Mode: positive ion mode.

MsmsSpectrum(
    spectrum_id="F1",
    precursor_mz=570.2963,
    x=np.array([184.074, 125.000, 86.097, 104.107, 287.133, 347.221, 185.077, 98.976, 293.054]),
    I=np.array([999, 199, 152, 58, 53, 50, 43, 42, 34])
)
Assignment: Fragments with one fitting formula: 104.107 C5H14NO+, 86.097 C5H12N+. tR 13.6 min.

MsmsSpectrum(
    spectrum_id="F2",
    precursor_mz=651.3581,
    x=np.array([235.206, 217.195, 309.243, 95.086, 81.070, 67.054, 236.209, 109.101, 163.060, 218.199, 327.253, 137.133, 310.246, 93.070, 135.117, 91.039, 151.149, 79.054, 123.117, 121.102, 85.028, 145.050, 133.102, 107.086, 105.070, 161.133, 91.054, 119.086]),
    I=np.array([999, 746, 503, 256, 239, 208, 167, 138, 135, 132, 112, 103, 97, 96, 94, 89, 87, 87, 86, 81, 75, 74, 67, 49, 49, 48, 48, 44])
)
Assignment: Tentative composition C31H55O14+. tR 13.7 min.
Peaks: 67.054 C5H7+; 79.054 C6H7+; 81.070 C6H9+; 85.028 C4H5O2+; 91.039 C3H7O3+; 91.054 C7H7+; 93.070 C7H9+; 95.086 C7H11+; 105.070 C8H9+; 107.086 C8H11+; 109.101 C8H13+; 119.086 C9H11+; 121.102 C9H13+; 123.117 C9H15+; 133.102 C10H13+; 135.117 C10H15+; 137.133 C10H17+; 145.050 C6H9O4+; 151.149 C11H19+; 161.133 C12H17+; 163.060 C6H11O5+; 217.195 C16H25+; 235.206 C16H27O+; 309.243 C19H33O3+; 327.253 C19H35O4+

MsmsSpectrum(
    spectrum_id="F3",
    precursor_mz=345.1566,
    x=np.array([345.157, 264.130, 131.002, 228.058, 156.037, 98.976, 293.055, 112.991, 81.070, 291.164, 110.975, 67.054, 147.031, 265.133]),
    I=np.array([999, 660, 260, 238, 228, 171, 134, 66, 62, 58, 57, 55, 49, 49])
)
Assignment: Fragments with one fitting formula: 81.070 C6H9+, 67.054 C5H7+. tR 13.7 min.

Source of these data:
Organism: Pseudo-nitzschia multistriata
Instrument: Bruker Daltonics maXis series
Preparation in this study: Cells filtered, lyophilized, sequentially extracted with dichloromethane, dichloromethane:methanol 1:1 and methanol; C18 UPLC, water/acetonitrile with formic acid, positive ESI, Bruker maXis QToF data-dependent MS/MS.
Medium: artificial sea water
Material: cell pellet endo-metabolites
Data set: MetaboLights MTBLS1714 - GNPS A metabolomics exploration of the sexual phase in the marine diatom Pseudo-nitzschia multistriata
